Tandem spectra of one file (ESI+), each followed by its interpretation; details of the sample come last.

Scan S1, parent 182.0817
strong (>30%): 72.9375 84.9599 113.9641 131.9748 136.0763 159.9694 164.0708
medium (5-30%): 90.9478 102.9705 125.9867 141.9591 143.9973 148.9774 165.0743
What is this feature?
Best ion formula, uncertain: C9H12NO3+. Much of the strong signal is not assigned to this ion. Retention 139 s.

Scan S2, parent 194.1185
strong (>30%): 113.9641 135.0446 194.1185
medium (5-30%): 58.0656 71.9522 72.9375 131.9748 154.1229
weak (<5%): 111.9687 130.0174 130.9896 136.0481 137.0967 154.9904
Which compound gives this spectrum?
Likely formula C11H15NO2 ([M+H]+, ion C11H16NO2+). Estimated probability 0.71. Retention 140 s.
Peak formulas, by exact mass: 58.0656 C3H8N+ (loss of C8H8O2); 135.0446 C8H7O2+ (loss of C3H9N); 137.0967 C9H13O+ (loss of C2H3NO); 194.1185 C11H16NO2+ precursor

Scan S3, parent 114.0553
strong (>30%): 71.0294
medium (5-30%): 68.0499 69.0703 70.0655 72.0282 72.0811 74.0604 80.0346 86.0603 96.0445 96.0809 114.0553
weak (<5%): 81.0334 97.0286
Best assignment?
Best ion formula, uncertain: C5H8NO2+. Another ion of the same compound would help confirm this. Much of the strong signal is not assigned to this ion. Retention 141 s.

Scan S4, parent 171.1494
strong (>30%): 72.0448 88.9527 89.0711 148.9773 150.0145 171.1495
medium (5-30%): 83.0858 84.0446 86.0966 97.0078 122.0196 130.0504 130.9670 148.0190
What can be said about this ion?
Tentatively 3-Cyclohexyl-1,1-dimethylurea, CN(C)C(=O)NC1CCCCC1 or a related isomer (C9H18N2O, [M+H]+). Retention 143 s.

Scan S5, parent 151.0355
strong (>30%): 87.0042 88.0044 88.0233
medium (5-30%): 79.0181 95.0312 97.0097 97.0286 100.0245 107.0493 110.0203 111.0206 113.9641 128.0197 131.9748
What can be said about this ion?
Reads as magnesium adduct ion (MgC5H7N2O2+). Estimated probability 0.64. Retention 144 s.

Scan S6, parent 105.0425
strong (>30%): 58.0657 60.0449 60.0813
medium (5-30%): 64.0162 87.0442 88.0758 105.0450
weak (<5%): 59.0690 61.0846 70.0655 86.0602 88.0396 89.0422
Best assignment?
The ion is C4H6N2Na+. Another ion of the same compound would help confirm this. Retention 146 s.

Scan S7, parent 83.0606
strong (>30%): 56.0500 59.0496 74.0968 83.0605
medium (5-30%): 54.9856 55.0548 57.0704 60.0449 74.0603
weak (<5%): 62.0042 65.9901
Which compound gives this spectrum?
Tentatively Fomepizole, Cc1cn[nH]c1 (C4H6N2, [M+H]+). Likely class: Azoles. Estimated probability 0.62. Retention 147 s.
Peak formulas, by exact mass: 56.0500 C3H6N+ (loss of HCN); 83.0605 C4H7N2+ precursor
Chance of each structure for C4H6N2 [M+H]+: 0.62 Fomepizole, Cc1cn[nH]c1; 0.06 4-methylimidazole, Cc1cnc[nH]1; 0.32 something else

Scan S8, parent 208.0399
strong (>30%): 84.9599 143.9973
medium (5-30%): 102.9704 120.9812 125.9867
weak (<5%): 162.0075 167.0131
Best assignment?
Reads as calcium adduct ion (CaC7H10N3O2+). Estimated probability 0.80. Retention 147 s.

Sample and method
Species: Mus musculus
MS platform: Q Exactive
Preparation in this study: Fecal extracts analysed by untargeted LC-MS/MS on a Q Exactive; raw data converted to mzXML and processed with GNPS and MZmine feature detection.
Material: feces
Title: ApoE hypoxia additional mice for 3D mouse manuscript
Keywords: bile acids, murine
Accession: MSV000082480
